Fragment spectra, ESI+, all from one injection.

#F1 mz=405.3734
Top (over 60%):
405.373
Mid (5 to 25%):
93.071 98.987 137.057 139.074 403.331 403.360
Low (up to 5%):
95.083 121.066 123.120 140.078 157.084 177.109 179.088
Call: Unknown. RT = 8.7 min

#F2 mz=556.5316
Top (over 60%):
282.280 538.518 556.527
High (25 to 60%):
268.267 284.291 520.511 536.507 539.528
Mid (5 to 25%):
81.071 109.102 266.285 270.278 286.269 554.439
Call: Losses from the precursor: 2 H2O to 520.511. By mass alone: 109.102 C8H13+. RT = 8.7 min

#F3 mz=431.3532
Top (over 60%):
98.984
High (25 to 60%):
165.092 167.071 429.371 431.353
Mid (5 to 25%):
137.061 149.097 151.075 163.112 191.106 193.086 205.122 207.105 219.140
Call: By mass alone: 167.071 C9H11O3+, 165.092 C10H13O2+, 137.061 C8H9O2+. RT = 8.5 min

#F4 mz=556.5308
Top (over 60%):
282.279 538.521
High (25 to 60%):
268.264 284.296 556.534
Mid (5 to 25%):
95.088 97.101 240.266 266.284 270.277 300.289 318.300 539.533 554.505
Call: Composition C34H70NO4+; not identified further. RT = 8.7 min

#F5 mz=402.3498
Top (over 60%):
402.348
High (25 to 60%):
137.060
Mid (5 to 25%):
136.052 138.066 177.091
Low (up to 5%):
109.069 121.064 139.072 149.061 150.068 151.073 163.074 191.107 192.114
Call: By mass alone: 137.060 C8H9O2+. Formula candidates: C23H49NO2P+ 0.16. RT = 8.6 min

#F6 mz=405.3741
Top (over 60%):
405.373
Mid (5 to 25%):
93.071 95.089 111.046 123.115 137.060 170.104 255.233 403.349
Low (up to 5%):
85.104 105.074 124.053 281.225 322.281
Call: By mass alone: 170.104 C6H12N5O+, 137.060 C8H9O2+, 93.071 C7H9+. RT = 8.7 min

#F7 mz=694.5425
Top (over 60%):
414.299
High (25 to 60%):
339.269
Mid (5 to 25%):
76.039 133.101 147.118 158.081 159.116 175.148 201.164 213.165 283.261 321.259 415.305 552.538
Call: By mass alone: 158.081 C7H12NO3+, 76.039 C2H6NO2+. RT = 8.5 min

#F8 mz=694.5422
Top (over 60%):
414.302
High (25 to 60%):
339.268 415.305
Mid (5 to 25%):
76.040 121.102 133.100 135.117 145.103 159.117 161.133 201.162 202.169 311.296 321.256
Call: By mass alone: 161.133 C12H17+, 159.117 C12H15+, 135.117 C10H15+, 76.040 C2H6NO2+. RT = 8.5 min

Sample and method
Sample origin: Homo sapiens
Mass spectrometer: maXis
Study design: Fecal samples from American Gut Project participants, a subset chosen for high or low plant consumption.
Preparation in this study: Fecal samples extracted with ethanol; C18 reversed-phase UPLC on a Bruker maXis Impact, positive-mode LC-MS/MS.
Extract: ethanol
Method: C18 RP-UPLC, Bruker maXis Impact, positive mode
Material: feces
Project: AGP high/low plant consumption subset
